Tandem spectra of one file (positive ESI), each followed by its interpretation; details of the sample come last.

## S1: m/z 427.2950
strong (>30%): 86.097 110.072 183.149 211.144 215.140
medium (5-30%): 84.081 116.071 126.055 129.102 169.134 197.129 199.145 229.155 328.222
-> Ion C21H39N4O5+, likely [M+H]+ of C21H38N4O5; structure open. Likely class: Polypeptides. A better scan would help confirm this. Confidence 0.89. tR 2.3 min.
Ranked candidates for C21H38N4O5 [M+H]+: CC(C)CC(NC(=O)C(N)C(C)C)C(=O)N1CCCC1C(=O)NC(C(=O)O)C(C)C, p=26%; CCC(C)C(NC(=O)C(N)C(C)C)C(=O)N1CCCC1C(=O)NC(C(=O)O)C(C)C (in silico), p=5%; CC(C)CC(N)C(=O)NC(C(=O)N1CCCC1C(=O)NC(C(=O)O)C(C)C)C(C)C (in silico), p=3%; none of these, p=66%
Peak formulas, by exact mass: m/z 328.222 C16H30N3O4+ (C5H9NO lost); m/z 229.155 C11H21N2O3+ (C10H18N2O2 lost); m/z 215.140 C10H19N2O3+; m/z 211.144 C11H19N2O2+; m/z 199.145 C10H19N2O2+; m/z 197.129 C10H17N2O2+; m/z 183.149 C10H19N2O+; m/z 169.134 C9H17N2O+; m/z 129.102 C6H13N2O+; m/z 126.055 C6H8NO2+; m/z 116.071 C5H10NO2+; m/z 110.072 C5H8N3+; m/z 86.097 C5H12N+; m/z 84.081 C5H10N+

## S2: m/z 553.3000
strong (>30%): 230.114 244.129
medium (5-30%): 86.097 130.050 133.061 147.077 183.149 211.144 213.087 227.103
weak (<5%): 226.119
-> Ion C25H41N6O8+, likely [M+H]+ of C25H40N6O8; structure open. This ion alone may not settle the call. Confidence 0.85. tR 2.2 min.
Peak formulas, by exact mass: m/z 244.129 C10H18N3O4+; m/z 230.114 C9H16N3O4+; m/z 226.119 C10H16N3O3+; m/z 211.144 C11H19N2O2+; m/z 183.149 C10H19N2O+; m/z 147.077 C5H11N2O3+; m/z 133.061 C4H9N2O3+; m/z 130.050 C5H8NO3+; m/z 86.097 C5H12N+

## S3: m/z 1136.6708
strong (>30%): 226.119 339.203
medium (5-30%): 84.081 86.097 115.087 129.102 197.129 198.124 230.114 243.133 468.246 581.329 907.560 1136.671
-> By mass alone: 115.087 C5H11N2O+, 86.097 C5H12N+, 84.081 C5H10N+. tR 2.5 min.

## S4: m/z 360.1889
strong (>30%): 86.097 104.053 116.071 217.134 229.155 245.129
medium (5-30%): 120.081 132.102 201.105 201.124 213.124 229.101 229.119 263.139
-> [M+H]+ of C19H25N3O4; probably Pro-Phe-Pro, O=C(NC(Cc1ccccc1)C(=O)N1CCCC1C(=O)O)C1CCCN1 or a near isomer. Likely class: Polypeptides. Confidence 0.74. tR 2.2 min.
Ranked candidates for C19H25N3O4 [M+H]+: Pro-Phe-Pro, O=C(NC(Cc1ccccc1)C(=O)N1CCCC1C(=O)O)C1CCCN1, p=74%; Phe-Pro-Pro, NC(Cc1ccccc1)C(=O)N1CCCC1C(=O)N1CCCC1C(=O)O, p=8%; none of these, p=18%
Peak formulas, by exact mass: m/z 263.139 C14H19N2O3+ (C5H7NO lost); m/z 245.129 C14H17N2O2+ (C5H9NO2 lost); m/z 229.155 C11H21N2O3+ (C8H5NO lost); m/z 229.119 C10H17N2O4+ (C9H9N lost); m/z 229.101 C18H13+ (CH13N3O4 lost); m/z 217.134 C13H17N2O+ (C6H9NO3 lost); m/z 213.124 C10H17N2O3+ (C9H9NO lost); m/z 201.124 C9H17N2O3+ (C10H9NO lost); m/z 132.102 C6H14NO2+; m/z 120.081 C8H10N+; m/z 116.071 C5H10NO2+; m/z 86.097 C5H12N+

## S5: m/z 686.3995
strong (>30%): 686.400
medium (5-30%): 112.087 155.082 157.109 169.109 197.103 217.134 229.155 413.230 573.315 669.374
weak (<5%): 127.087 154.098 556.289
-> Tentatively CCC(C)C(NC(=O)C1CCCN1C(=O)C(Cc1ccccc1)NC(=O)C1CCCN1C(=O)CNC(=O)C(N)CCCNC(=N)N)C(=O)O or a related isomer (C33H51N9O7, [M+H]+). Likely class: Polypeptides. Confidence 0.69. tR 2.6 min.
Ranked candidates for C33H51N9O7 [M+H]+: CCC(C)C(NC(=O)C1CCCN1C(=O)C(Cc1ccccc1)NC(=O)C1CCCN1C(=O)CNC(=O)C(N)CCCNC(=N)N)C(=O)O, p=69%; none of these, p=31%
Peak formulas, by exact mass: m/z 686.400 C33H52N9O7+ precursor; m/z 669.374 C33H49N8O7+ (NH3 lost); m/z 229.155 C11H21N2O3+; m/z 217.134 C13H17N2O+; m/z 169.109 C7H13N4O+; m/z 157.109 C6H13N4O+; m/z 155.082 C7H11N2O2+; m/z 154.098 C7H12N3O+; m/z 127.087 C6H11N2O+; m/z 112.087 C5H10N3+

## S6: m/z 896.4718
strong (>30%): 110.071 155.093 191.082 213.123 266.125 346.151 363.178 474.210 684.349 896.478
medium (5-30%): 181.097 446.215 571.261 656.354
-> Unknown. tR 2.4 min.

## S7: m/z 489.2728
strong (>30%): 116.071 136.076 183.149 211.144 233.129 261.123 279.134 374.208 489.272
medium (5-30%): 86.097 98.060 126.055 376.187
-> Tentatively CC(C)CC(N)C(=O)N1CCCC1C(=O)NC(Cc1ccc(O)cc1)C(=O)N1CCCC1C(=O)O or a related isomer (C25H36N4O6, [M+H]+). Confidence 0.52. tR 2.2 min.
Ranked candidates for C25H36N4O6 [M+H]+: CC(C)CC(N)C(=O)N1CCCC1C(=O)NC(Cc1ccc(O)cc1)C(=O)N1CCCC1C(=O)O, p=34%; CCC(C)C(N)C(=O)N1CCCC1C(=O)NC(Cc1ccc(O)cc1)C(=O)N1CCCC1C(=O)O (in silico), p=6%; none of these, p=60%
Peak formulas, by exact mass: m/z 489.272 C25H37N4O6+ precursor; m/z 376.187 C19H26N3O5+ (C6H11NO lost); m/z 374.208 C20H28N3O4+ (C5H9NO2 lost); m/z 279.134 C14H19N2O4+; m/z 261.123 C14H17N2O3+; m/z 233.129 C13H17N2O2+; m/z 211.144 C11H19N2O2+; m/z 183.149 C10H19N2O+; m/z 136.076 C8H10NO+; m/z 126.055 C6H8NO2+; m/z 116.071 C5H10NO2+; m/z 98.060 C5H8NO+; m/z 86.097 C5H12N+

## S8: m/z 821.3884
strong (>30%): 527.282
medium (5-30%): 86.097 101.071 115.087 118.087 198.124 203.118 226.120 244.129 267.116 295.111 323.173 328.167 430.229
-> By mass alone: 118.087 C5H12NO2+, 115.087 C5H11N2O+, 101.071 C4H9N2O+, 86.097 C5H12N+. tR 2.5 min.

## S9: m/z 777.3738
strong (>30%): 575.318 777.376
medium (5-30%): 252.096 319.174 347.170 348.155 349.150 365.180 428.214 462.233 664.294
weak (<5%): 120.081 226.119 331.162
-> Best ion formula, uncertain: C33H54N8NaO12+. Confidence 0.74. tR 2.4 min.
Peak formulas, by exact mass: m/z 777.376 C33H54N8NaO12+ precursor; m/z 120.081 C8H10N+

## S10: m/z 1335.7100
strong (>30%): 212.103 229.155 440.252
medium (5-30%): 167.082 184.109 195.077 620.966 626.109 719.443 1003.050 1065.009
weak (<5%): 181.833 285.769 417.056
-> Best ion formula, uncertain: C60H99N14O20+. Confidence 0.65. tR 2.4 min.
Peak formulas, by exact mass: m/z 229.155 C11H21N2O3+; m/z 212.103 C9H14N3O3+; m/z 195.077 C9H11N2O3+; m/z 184.109 C8H14N3O2+; m/z 167.082 C8H11N2O2+

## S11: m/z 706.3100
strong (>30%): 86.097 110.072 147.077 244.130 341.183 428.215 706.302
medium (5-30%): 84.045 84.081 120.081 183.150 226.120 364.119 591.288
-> By mass alone: 120.081 C8H10N+, 86.097 C5H12N+, 84.081 C5H10N+, 84.045 C4H6NO+. tR 2.5 min.

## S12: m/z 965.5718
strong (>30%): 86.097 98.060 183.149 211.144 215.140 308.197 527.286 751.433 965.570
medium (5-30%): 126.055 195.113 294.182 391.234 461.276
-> Best ion formula, uncertain: C45H77N10O13+. Confidence 0.51. tR 2.5 min.
Peak formulas, by exact mass: m/z 965.570 C45H77N10O13+ precursor; m/z 308.197 C16H26N3O3+; m/z 294.182 C15H24N3O3+; m/z 215.140 C10H19N2O3+; m/z 211.144 C11H19N2O2+; m/z 195.113 C10H15N2O2+; m/z 183.149 C10H19N2O+; m/z 126.055 C6H8NO2+; m/z 98.060 C5H8NO+; m/z 86.097 C5H12N+

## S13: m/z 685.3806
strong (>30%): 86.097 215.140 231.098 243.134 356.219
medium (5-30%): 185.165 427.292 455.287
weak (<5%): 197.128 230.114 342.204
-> Ion C31H53N6O11+, likely [M+H]+ of C31H52N6O11; structure open. Likely class: Carboxylic acids and derivatives. Confidence 0.85. tR 2.4 min.
Peak formulas, by exact mass: m/z 356.219 C17H30N3O5+; m/z 342.204 C16H28N3O5+; m/z 230.114 C9H16N3O4+; m/z 215.140 C10H19N2O3+; m/z 197.128 C10H17N2O2+; m/z 185.165 C10H21N2O+; m/z 86.097 C5H12N+

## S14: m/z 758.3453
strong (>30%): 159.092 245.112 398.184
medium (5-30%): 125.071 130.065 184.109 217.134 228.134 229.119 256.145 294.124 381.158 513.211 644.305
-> Ion C34H48N9O11+, likely [M+H]+ of C34H47N9O11; structure open. A better scan would help confirm this. Confidence 0.85. tR 2.5 min.
Peak formulas, by exact mass: m/z 294.124 C17H16N3O2+; m/z 256.145 C15H18N3O+; m/z 228.134 C10H18N3O3+; m/z 217.134 C13H17N2O+; m/z 184.109 C8H14N3O2+; m/z 159.092 C10H11N2+; m/z 130.065 C9H8N+; m/z 125.071 C6H9N2O+

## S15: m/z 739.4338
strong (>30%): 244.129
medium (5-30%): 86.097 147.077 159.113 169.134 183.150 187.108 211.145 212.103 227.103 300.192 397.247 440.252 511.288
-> Ion C34H59N8O10+, likely [M+H]+ of C34H58N8O10; structure open. A better scan would help confirm this. Confidence 0.84. tR 2.4 min.
Peak formulas, by exact mass: m/z 212.103 C9H14N3O3+; m/z 211.145 C11H19N2O2+; m/z 187.108 C8H15N2O3+; m/z 183.150 C10H19N2O+; m/z 169.134 C9H17N2O+; m/z 159.113 C7H15N2O2+; m/z 147.077 C5H11N2O3+; m/z 86.097 C5H12N+

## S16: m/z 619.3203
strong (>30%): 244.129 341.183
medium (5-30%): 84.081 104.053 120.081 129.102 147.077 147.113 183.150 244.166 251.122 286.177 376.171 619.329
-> By mass alone: 120.081 C8H10N+, 84.081 C5H10N+. tR 2.2 min.

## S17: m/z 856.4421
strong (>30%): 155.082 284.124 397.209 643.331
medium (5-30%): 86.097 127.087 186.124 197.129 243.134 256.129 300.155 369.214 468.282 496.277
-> Ion C37H62N9O14+, likely [M+H]+ of C37H61N9O14; structure open. Confidence 0.81. tR 2.2 min.
Peak formulas, by exact mass: m/z 197.129 C10H17N2O2+; m/z 186.124 C8H16N3O2+; m/z 155.082 C7H11N2O2+; m/z 127.087 C6H11N2O+; m/z 86.097 C5H12N+

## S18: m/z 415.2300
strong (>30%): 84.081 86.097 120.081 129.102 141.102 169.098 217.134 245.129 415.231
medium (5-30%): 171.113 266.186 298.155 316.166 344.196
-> By mass alone: 120.081 C8H10N+, 86.097 C5H12N+, 84.081 C5H10N+. tR 2.3 min.

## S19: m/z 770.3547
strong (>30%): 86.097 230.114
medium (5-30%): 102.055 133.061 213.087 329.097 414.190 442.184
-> Best ion formula, uncertain: C33H52N7O14+. A better scan would help confirm this. Confidence 0.85. tR 2.5 min.
Peak formulas, by exact mass: m/z 133.061 C4H9N2O3+; m/z 102.055 C4H8NO2+; m/z 86.097 C5H12N+

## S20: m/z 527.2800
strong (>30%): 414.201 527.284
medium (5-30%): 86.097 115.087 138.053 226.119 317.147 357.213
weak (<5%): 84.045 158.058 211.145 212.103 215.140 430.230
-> By mass alone: 115.087 C5H11N2O+, 86.097 C5H12N+, 84.045 C4H6NO+. Ranked ion formulas (unconfirmed): C26H43N2O7S+, score 0.09. tR 2.6 min.

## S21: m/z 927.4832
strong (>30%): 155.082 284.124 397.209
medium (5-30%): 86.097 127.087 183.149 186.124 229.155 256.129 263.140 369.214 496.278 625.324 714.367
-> Best ion formula, uncertain: C40H67N10O15+. Confidence 0.65. tR 2.3 min.
Peak formulas, by exact mass: m/z 263.140 C14H19N2O3+; m/z 229.155 C11H21N2O3+; m/z 186.124 C8H16N3O2+; m/z 183.149 C10H19N2O+; m/z 155.082 C7H11N2O2+; m/z 127.087 C6H11N2O+; m/z 86.097 C5H12N+

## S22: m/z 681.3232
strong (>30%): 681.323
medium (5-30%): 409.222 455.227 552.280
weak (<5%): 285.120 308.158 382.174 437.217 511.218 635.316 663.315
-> Tentatively CC(NC(=O)C(N)C(C)C)C(=O)N1CCCC1C(=O)NC(Cc1ccccc1)C(=O)N1CCCC1C(=O)NC(CCC(=O)O)C(=O)O or a related isomer (C32H46N6O9, [M+Na]+). Confidence 0.51. tR 2.3 min.
Ranked candidates for C32H46N6O9 [M+Na]+: CC(NC(=O)C(N)C(C)C)C(=O)N1CCCC1C(=O)NC(Cc1ccccc1)C(=O)N1CCCC1C(=O)NC(CCC(=O)O)C(=O)O, p=35%; none of these, p=65%
Peak formulas, by exact mass: m/z 681.323 C32H46N6NaO9+ precursor; m/z 663.315 C32H44N6NaO8+ (H2O lost); m/z 635.316 C31H44N6NaO7+ (CH2O2 lost); m/z 552.280 C27H39N5NaO6+ (C5H7NO3 lost)

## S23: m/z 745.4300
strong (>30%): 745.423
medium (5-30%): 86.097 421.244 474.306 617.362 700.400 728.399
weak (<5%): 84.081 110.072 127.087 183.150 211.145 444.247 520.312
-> By mass alone: 86.097 C5H12N+, 84.081 C5H10N+. tR 2.4 min.

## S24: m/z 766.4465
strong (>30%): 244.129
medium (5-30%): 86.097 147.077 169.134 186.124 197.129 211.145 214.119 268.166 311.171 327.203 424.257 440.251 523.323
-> Ion C35H60N9O10+, likely [M+H]+ of C35H59N9O10; structure open. Confidence 0.82. tR 2.4 min.
Peak formulas, by exact mass: m/z 268.166 C13H22N3O3+; m/z 214.119 C9H16N3O3+; m/z 211.145 C11H19N2O2+; m/z 197.129 C10H17N2O2+; m/z 186.124 C8H16N3O2+; m/z 169.134 C9H17N2O+; m/z 147.077 C5H11N2O3+; m/z 86.097 C5H12N+

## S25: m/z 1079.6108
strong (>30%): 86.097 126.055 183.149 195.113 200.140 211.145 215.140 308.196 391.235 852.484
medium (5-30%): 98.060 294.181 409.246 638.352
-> Tentatively CCC(C)C(NC(=O)C(N)CC(N)=O)C(=O)N1CCCC1C(=O)N1CCCC1C(=O)NC(CC(C)C)C(=O)NC(C(=O)NC(CCC(N)=O)C(=O)NC(C(=O)N1CCCC1C(=O)NC(C(=O)O)C(C)C)C(C)O)C(C)O or a related isomer (C49H82N12O15, [M+H]+). Confidence 0.51. tR 2.6 min.
Ranked candidates for C49H82N12O15 [M+H]+: CCC(C)C(NC(=O)C(N)CC(N)=O)C(=O)N1CCCC1C(=O)N1CCCC1C(=O)NC(CC(C)C)C(=O)NC(C(=O)NC(CCC(N)=O)C(=O)NC(C(=O)N1CCCC1C(=O)NC(C(=O)O)C(C)C)C(C)O)C(C)O, p=29%; none of these, p=71%
Peak formulas, by exact mass: m/z 294.181 C15H24N3O3+; m/z 215.140 C10H19N2O3+; m/z 211.145 C11H19N2O2+; m/z 200.140 C9H18N3O2+; m/z 195.113 C10H15N2O2+; m/z 183.149 C10H19N2O+; m/z 126.055 C6H8NO2+; m/z 98.060 C5H8NO+; m/z 86.097 C5H12N+

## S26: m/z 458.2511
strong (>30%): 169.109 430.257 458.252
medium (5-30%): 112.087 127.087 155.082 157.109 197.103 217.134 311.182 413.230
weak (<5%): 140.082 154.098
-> Best ion formula, uncertain: C22H32N7O4+. Likely class: Carboxylic acids and derivatives. Confidence 0.80. tR 2.6 min.
Ranked candidates for C22H31N7O4 [M+H]+: N=C(N)NCCCC1NC(=O)CNC(=O)C2CCCN2C(=O)C(Cc2ccccc2)NC1=O (in silico), p=8%; N=C(N)NCCCC1NC(=O)C(Cc2ccccc2)NC(=O)C2CCCN2C(=O)CNC1=O (in silico), p=4%; none of these, p=88%
Peak formulas, by exact mass: m/z 458.252 C22H32N7O4+ precursor; m/z 430.257 C21H32N7O3+ (CO lost); m/z 413.230 C21H29N6O3+ (CH3NO lost); m/z 311.182 C13H23N6O3+ (C9H9NO lost); m/z 217.134 C13H17N2O+; m/z 197.103 C8H13N4O2+; m/z 169.109 C7H13N4O+; m/z 157.109 C6H13N4O+; m/z 155.082 C7H11N2O2+; m/z 154.098 C7H12N3O+; m/z 140.082 C6H10N3O+; m/z 127.087 C6H11N2O+; m/z 112.087 C5H10N3+

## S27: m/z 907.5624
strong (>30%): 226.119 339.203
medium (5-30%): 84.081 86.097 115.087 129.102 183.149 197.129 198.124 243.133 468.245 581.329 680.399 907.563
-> Ion C43H75N10O11+, likely [M+H]+ of C43H74N10O11; structure open. Likely class: Carboxylic acids and derivatives. Confidence 0.79. tR 2.5 min.
Peak formulas, by exact mass: m/z 907.563 C43H75N10O11+ precursor; m/z 226.119 C10H16N3O3+; m/z 198.124 C9H16N3O2+; m/z 197.129 C10H17N2O2+; m/z 183.149 C10H19N2O+; m/z 129.102 C6H13N2O+; m/z 115.087 C5H11N2O+; m/z 86.097 C5H12N+; m/z 84.081 C5H10N+

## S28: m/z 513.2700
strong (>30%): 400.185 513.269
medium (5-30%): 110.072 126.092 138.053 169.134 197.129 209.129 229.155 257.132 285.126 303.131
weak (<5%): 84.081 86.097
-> Ion C25H38N4NaO6+, likely [M+Na]+ of C25H38N4O6; structure open. A better scan would help confirm this. Confidence 0.92. tR 2.4 min.
Ranked candidates for C25H38N4O6 [M+Na]+: tyrosyl-l-valyl-l-prolyl-l-leucine, CC(C)CC(NC(=O)C1CCCN1C(=O)C(NC(=O)C(N)Cc1ccc(O)cc1)C(C)C)C(=O)O, p=18%; CCC(C)C(NC(=O)C1CCCN1C(=O)C(NC(=O)C(N)Cc1ccc(O)cc1)C(C)C)C(=O)O (in silico), p=3%; none of these, p=79%
Peak formulas, by exact mass: m/z 513.269 C25H38N4NaO6+ precursor; m/z 209.129 C11H17N2O2+; m/z 197.129 C10H17N2O2+; m/z 169.134 C9H17N2O+; m/z 138.053 C5H9NNaO2+; m/z 126.092 C7H12NO+; m/z 110.072 C5H8N3+; m/z 86.097 C5H12N+; m/z 84.081 C5H10N+

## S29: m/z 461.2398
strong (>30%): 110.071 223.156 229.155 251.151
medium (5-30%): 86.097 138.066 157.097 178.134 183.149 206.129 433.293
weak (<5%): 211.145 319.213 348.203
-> Ion C20H37N4O6S+, likely [M+H]+ of C20H36N4O6S; structure open. Likely class: Carboxylic acids and derivatives. A better scan would help confirm this. Confidence 0.91. tR 2.2 min.
Ranked candidates for C20H36N4O6S [M+H]+: CCC(C)C(NC(=O)C1CCCN1C(=O)C(CCSC)NC(=O)C(N)C(C)O)C(=O)O (in silico), p=10%; CSCCC(NC(=O)C(N)C(C)O)C(=O)N1CCCC1C(=O)NC(CC(C)C)C(=O)O (in silico), p=5%; none of these, p=85%
Peak formulas, by exact mass: m/z 229.155 C11H21N2O3+; m/z 211.145 C11H19N2O2+; m/z 206.129 C11H16N3O+; m/z 183.149 C10H19N2O+; m/z 178.134 C10H16N3+; m/z 157.097 C7H13N2O2+; m/z 138.066 C6H8N3O+; m/z 110.071 C5H8N3+; m/z 86.097 C5H12N+

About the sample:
Sample origin: Bacillus subtilis
Instrument: Q Exactive
Study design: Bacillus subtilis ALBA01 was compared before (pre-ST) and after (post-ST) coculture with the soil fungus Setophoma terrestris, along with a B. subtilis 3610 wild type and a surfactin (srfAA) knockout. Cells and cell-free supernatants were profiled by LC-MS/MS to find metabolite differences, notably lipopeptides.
Sample: medium: LB
Project: Bacilus subtilis fungus interaction II
Tags: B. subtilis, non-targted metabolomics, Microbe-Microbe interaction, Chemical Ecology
